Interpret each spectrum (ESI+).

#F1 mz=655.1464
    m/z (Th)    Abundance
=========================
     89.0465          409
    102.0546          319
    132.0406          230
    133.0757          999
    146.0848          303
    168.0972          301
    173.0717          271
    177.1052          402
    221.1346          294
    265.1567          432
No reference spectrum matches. Formula: undetermined. Fragments with one fitting formula: 133.0757 C8H9N2+, 102.0546 C4H8NO2+. RT 4.5 min.

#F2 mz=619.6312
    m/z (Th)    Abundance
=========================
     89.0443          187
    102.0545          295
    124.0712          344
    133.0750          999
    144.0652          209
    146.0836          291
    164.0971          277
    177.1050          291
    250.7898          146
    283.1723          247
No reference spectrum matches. Formula: undetermined. Fragments with one fitting formula: 144.0652 C6H10NO3+, 102.0545 C4H8NO2+. RT 4.5 min.

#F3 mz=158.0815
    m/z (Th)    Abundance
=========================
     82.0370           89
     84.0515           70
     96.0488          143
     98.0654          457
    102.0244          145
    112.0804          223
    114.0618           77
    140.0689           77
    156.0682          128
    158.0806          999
Tentative composition C7H12NO3+. Some main peaks are unassigned, so the spectrum may be mixed. RT 0.2 min.

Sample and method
Organism: Porites
Acquired on: maXis
Study design: Coral (Porites) samples were collected to allow 3D visualization of the coral metabolome.
Material: coral tissue
Data set: 3D Coral Metabolomics
